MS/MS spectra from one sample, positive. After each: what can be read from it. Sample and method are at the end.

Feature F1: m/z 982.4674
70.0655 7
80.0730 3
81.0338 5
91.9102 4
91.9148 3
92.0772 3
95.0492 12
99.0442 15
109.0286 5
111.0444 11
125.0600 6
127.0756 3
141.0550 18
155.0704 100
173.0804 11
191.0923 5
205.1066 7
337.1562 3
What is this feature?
By mass alone: 155.0704 C8H11O3+, 141.0550 C7H9O3+, 125.0600 C7H9O2+, 111.0444 C6H7O2+, 99.0442 C5H7O2+, 95.0492 C6H7O+, 70.0655 C4H8N+. Retention 5.0 min.

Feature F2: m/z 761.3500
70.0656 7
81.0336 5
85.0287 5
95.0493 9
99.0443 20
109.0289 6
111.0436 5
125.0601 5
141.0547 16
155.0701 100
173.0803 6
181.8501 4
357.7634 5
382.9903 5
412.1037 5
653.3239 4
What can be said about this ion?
By mass alone: 141.0547 C7H9O3+, 125.0601 C7H9O2+, 109.0289 C6H5O2+, 99.0443 C5H7O2+, 95.0493 C6H7O+, 85.0287 C4H5O2+, 81.0336 C5H5O+, 70.0656 C4H8N+. Retention 5.1 min.

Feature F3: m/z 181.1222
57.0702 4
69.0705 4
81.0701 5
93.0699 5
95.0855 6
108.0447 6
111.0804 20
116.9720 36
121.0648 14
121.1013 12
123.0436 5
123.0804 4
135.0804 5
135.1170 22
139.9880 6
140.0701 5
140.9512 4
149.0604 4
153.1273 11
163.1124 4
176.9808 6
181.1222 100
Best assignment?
Composition C11H17O2+; not identified further. Retention 5.3 min.
Structure candidates for C11H16O2 [M+H]+, most likely first: Dihydroactinidiolide, CC1(C)CCCC2(C)OC(=O)C=C12 0.26; 3,3,3a-trimethyl-5,6-dihydro-4H-1-benzofuran-2-one, CC1(C)C(=O)OC2=CCCCC21C 0.10; 4,4-dimethyl-6-oxaspiro[4.5]dec-2-en-1-one, CC1(C)C=CC(=O)C12CCCCO2 0.07; something else 0.57
Peak assignments: 57.0702 = C4H9+ (loss of C7H8O2); 69.0705 = C5H9+ (loss of C6H8O2); 81.0701 = C6H9+ (loss of C5H8O2); 93.0699 = C7H9+ (loss of C4H8O2); 95.0855 = C7H11+ (loss of C4H6O2); 111.0804 = C7H11O+ (loss of C4H6O); 121.0648 = C8H9O+ (loss of C3H8O); 121.1013 = C9H13+ (loss of C2H4O2); 123.0436 = C7H7O2+ (loss of C4H10); 123.0804 = C8H11O+ (loss of C3H6O); 135.0804 = C9H11O+ (loss of C2H6O); 135.1170 = C10H15+ (loss of CH2O2); 153.1273 = C10H17O+ (loss of CO); 163.1124 = C11H15O+ (loss of H2O); 181.1222 = C11H17O2+ precursor

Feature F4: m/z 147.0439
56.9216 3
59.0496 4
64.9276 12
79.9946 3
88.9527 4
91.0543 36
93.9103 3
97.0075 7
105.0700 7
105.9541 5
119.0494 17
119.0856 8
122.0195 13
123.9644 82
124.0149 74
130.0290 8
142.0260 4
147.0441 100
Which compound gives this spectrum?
Composition C9H7O2+; not identified further. Retention 5.3 min.

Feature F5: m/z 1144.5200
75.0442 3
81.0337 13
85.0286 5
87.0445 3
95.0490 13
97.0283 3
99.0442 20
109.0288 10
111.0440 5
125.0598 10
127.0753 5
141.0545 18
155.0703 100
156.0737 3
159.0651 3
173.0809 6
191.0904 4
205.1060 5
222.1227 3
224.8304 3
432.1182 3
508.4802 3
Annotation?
Best ion formula, uncertain: C54H82NO25+. This ion alone may not settle the call. Retention 5.4 min.
Peak assignments: 81.0337 = C5H5O+; 85.0286 = C4H5O2+; 95.0490 = C6H7O+; 99.0442 = C5H7O2+; 109.0288 = C6H5O2+; 111.0440 = C6H7O2+; 125.0598 = C7H9O2+; 127.0753 = C7H11O2+; 141.0545 = C7H9O3+; 155.0703 = C8H11O3+; 173.0809 = C8H13O4+

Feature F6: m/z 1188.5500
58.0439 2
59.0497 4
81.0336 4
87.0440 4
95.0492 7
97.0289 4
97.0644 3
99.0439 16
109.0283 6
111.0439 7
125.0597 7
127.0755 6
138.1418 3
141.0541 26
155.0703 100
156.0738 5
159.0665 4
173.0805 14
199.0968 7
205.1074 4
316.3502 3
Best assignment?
By mass alone: 155.0703 C8H11O3+, 127.0755 C7H11O2+, 125.0597 C7H9O2+, 95.0492 C6H7O+. Retention 5.4 min.

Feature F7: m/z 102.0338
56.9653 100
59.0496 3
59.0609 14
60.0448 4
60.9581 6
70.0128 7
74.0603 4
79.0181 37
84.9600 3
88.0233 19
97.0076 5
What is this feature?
No annotation. Retention 5.5 min.

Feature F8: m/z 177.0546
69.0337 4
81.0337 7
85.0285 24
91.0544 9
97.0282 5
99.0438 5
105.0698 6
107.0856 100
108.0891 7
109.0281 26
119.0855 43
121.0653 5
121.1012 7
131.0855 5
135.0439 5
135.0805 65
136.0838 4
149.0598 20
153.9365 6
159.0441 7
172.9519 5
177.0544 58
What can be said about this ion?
Composition C10H9O3+; not identified further. A better scan would help confirm this. Some main peaks are unassigned, so the spectrum may be mixed. Retention 5.5 min.

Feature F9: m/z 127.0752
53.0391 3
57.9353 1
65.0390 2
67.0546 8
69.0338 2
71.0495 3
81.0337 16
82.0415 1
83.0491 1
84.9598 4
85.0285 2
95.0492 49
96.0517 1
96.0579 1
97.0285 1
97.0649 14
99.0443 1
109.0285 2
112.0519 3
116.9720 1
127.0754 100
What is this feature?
C7H11O2+; most likely C7H10O2 as [M+H]+. No structure assigned. Retention 5.6 min.
Peak assignments: 53.0391 = C4H5+ (loss of C3H6O2); 65.0390 = C5H5+ (loss of C2H6O2); 67.0546 = C5H7+ (loss of C2H4O2); 71.0495 = C4H7O+ (loss of C3H4O); 81.0337 = C5H5O+ (loss of C2H6O); 95.0492 = C6H7O+ (loss of CH4O); 97.0649 = C6H9O+ (loss of CH2O); 127.0754 = C7H11O2+ precursor

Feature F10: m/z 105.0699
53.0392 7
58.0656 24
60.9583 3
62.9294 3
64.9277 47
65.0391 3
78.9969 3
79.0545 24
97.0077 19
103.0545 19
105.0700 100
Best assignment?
Composition C8H9+; not identified further. Retention 5.9 min.

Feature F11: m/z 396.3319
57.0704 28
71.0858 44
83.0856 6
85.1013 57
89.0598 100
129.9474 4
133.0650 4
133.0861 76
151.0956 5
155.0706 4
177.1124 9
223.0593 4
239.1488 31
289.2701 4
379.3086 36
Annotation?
[M+NH4]+ of C20H42O6; a weak lead is 2-[2-[2-[2-(2-decoxyethoxy)ethoxy]ethoxy]ethoxy]ethanol, CCCCCCCCCCOCCOCCOCCOCCOCCO or something close to it. Likely class: Organooxygen compounds. Retention 6.0 min.
Structure candidates for C20H42O6 [M+NH4]+, most likely first: 2-[2-[2-[2-(2-decoxyethoxy)ethoxy]ethoxy]ethoxy]ethanol, CCCCCCCCCCOCCOCCOCCOCCOCCO 0.52; CCCCC(C)CCCCOCCOCCOCCOCCOCCO 0.06; CCCCCCC(C)CCOCCOCCOCCOCCOCCO 0.05; CC(C)CCCCCCCOCCOCCOCCOCCOCCO 0.04; CCCCCC(C)CCCOCCOCCOCCOCCOCCO 0.04; something else 0.29
Peak assignments: 57.0704 = C4H9+; 71.0858 = C5H11+; 83.0856 = C6H11+; 85.1013 = C6H13+; 89.0598 = C4H9O2+; 133.0650 = C9H9O+; 133.0861 = C6H13O3+; 151.0956 = C6H15O4+; 155.0706 = C8H11O3+; 177.1124 = C8H17O4+; 239.1488 = C10H23O6+ (loss of C10H23N)

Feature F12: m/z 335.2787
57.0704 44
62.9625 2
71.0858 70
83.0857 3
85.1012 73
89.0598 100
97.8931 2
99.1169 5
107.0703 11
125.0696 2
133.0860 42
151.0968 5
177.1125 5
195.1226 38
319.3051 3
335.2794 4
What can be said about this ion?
[M+H]+ of C18H38O5; a weak lead is 2-[2-[2-(2-decoxyethoxy)ethoxy]ethoxy]ethanol, CCCCCCCCCCOCCOCCOCCOCCO or something close to it. Likely class: Organooxygen compounds. Retention 6.0 min.
Structure candidates for C18H38O5 [M+H]+, most likely first: 2-[2-[2-(2-decoxyethoxy)ethoxy]ethoxy]ethanol, CCCCCCCCCCOCCOCCOCCOCCO 0.70; something else 0.30
Peak assignments: 57.0704 = C4H9+; 71.0858 = C5H11+; 85.1012 = C6H13+; 99.1169 = C7H15+; 107.0703 = C4H11O3+; 151.0968 = C6H15O4+ (loss of C12H24O); 195.1226 = C8H19O5+ (loss of C10H20); 335.2794 = C18H39O5+ precursor

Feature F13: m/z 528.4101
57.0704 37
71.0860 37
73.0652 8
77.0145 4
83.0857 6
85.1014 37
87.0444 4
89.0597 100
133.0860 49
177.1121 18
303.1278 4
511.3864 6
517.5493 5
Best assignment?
Likely CCCCCCCCCCOCCOCCOCCOCCOCCOCCOCCOCCO or a close isomer (C26H54O9, [M+NH4]+). Likely class: Organooxygen compounds. Retention 6.0 min.
Structure candidates for C26H54O9 [M+NH4]+, most likely first: CCCCCCCCCCOCCOCCOCCOCCOCCOCCOCCOCCO 0.71; something else 0.29
Peak assignments: 57.0704 = C4H9+; 71.0860 = C5H11+; 73.0652 = C4H9O+; 83.0857 = C6H11+; 85.1014 = C6H13+; 87.0444 = C4H7O2+; 89.0597 = C4H9O2+; 133.0860 = C6H13O3+; 177.1121 = C8H17O4+; 511.3864 = C26H55O9+ (loss of NH3)

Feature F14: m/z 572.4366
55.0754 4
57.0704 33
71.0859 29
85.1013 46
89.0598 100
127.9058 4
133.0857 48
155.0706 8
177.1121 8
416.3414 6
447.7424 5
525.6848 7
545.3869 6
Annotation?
[M+NH4]+ of C28H58O10; a weak lead is CCCCCCCCCCOCCOCCOCCOCCOCCOCCOCCOCCOCCO or something close to it. Likely class: Organooxygen compounds. Retention 6.0 min.
Structure candidates for C28H58O10 [M+NH4]+, most likely first: CCCCCCCCCCOCCOCCOCCOCCOCCOCCOCCOCCOCCO 0.51; CC(C)CCCCCCCOCCOCCOCCOCCOCCOCCOCCOCCOCCO 0.04; something else 0.45
Peak assignments: 57.0704 = C4H9+; 71.0859 = C5H11+; 85.1013 = C6H13+; 89.0598 = C4H9O2+; 133.0857 = C6H13O3+; 155.0706 = C8H11O3+; 177.1121 = C8H17O4+

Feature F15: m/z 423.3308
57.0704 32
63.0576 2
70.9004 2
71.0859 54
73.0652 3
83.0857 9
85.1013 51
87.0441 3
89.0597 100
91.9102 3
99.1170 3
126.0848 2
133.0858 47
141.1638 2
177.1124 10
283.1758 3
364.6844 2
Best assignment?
[M+H]+ of C22H46O7; a weak lead is CCCCCCCCCCOCCOCCOCCOCCOCCOCCO or something close to it. Likely class: Organooxygen compounds. Retention 6.1 min.
Structure candidates for C22H46O7 [M+H]+, most likely first: CCCCCCCCCCOCCOCCOCCOCCOCCOCCO 0.60; something else 0.40
Peak assignments: 57.0704 = C4H9+; 71.0859 = C5H11+; 83.0857 = C6H11+; 85.1013 = C6H13+; 89.0597 = C4H9O2+; 133.0858 = C6H13O3+; 177.1124 = C8H17O4+

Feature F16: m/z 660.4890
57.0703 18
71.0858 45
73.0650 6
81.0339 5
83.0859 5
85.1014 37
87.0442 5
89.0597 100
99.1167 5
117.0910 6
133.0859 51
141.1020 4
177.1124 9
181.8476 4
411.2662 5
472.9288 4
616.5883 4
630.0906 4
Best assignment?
[M+NH4]+ of C32H66O12; a weak lead is CCCCCCCCCCOCCOCCOCCOCCOCCOCCOCCOCCOCCOCCOCCO or something close to it. Likely class: Organooxygen compounds. Retention 6.1 min.
Structure candidates for C32H66O12 [M+NH4]+, most likely first: CCCCCCCCCCOCCOCCOCCOCCOCCOCCOCCOCCOCCOCCOCCO 0.60; something else 0.40
Peak assignments: 57.0703 = C4H9+; 71.0858 = C5H11+; 73.0650 = C4H9O+; 81.0339 = C5H5O+; 83.0859 = C6H11+; 85.1014 = C6H13+; 87.0442 = C4H7O2+; 89.0597 = C4H9O2+; 99.1167 = C7H15+; 117.0910 = C6H13O2+; 133.0859 = C6H13O3+; 177.1124 = C8H17O4+

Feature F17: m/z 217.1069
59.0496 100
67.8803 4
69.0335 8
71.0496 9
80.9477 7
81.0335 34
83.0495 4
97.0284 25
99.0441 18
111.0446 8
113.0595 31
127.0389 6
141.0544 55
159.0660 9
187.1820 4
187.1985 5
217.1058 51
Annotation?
Composition C10H17O5+; not identified further. A better scan would help confirm this. Retention 6.1 min.
Peak assignments: 59.0496 = C3H7O+ (loss of C7H10O4); 69.0335 = C4H5O+ (loss of C6H12O4); 71.0496 = C4H7O+ (loss of C6H10O4); 81.0335 = C5H5O+ (loss of C5H12O4); 97.0284 = C5H5O2+ (loss of C5H12O3); 99.0441 = C5H7O2+ (loss of C5H10O3); 111.0446 = C6H7O2+ (loss of C4H10O3); 113.0595 = C6H9O2+ (loss of C4H8O3); 127.0389 = C6H7O3+ (loss of C4H10O2); 141.0544 = C7H9O3+ (loss of C3H8O2); 159.0660 = C7H11O4+ (loss of C3H6O); 217.1058 = C10H17O5+ precursor

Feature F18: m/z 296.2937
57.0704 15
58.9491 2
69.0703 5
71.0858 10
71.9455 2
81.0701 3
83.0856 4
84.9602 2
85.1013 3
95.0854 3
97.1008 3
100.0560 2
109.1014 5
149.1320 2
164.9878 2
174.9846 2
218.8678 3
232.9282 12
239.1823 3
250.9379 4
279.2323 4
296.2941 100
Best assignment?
Reads as inorganic or metal-containing ion. A better scan would help confirm this. Retention 6.2 min.

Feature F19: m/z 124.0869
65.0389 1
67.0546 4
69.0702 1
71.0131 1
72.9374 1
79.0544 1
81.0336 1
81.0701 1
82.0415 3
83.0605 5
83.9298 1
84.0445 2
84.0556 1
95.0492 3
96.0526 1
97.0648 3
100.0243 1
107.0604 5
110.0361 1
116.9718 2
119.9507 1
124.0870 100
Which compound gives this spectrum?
Composition C6H10N3+; not identified further. Retention 6.3 min.

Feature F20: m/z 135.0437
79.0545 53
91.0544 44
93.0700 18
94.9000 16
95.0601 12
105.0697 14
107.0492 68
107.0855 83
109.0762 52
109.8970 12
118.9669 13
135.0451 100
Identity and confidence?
Composition C8H7O2+; not identified further. Retention 6.3 min.

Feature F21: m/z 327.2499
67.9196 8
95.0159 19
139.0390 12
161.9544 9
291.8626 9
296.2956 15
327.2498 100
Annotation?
Best ion formula, uncertain: C17H36NaO4+. This ion alone may not settle the call. Retention 6.4 min.

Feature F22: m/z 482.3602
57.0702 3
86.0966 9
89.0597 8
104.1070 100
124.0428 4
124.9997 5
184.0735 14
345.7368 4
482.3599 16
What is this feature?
Probably LPC O-16:0, C24H52NO6P, as [M+H]+. Retention 6.4 min.
Peak assignments: 86.0966 = C5H12N+; 104.1070 = C5H14NO+; 124.9997 = C2H6O4P+; 184.0735 = C5H15NO4P+; 482.3599 = C24H53NO6P+ precursor

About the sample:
Source: Homo sapiens
Mass spectrometer: Q Exactive
Study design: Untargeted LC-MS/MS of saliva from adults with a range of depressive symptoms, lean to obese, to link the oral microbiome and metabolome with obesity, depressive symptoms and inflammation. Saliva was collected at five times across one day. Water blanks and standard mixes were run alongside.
Extract: 80% methanol
Time: 16:00 h
Material: saliva
Dataset: SEED - Saliva Dataset
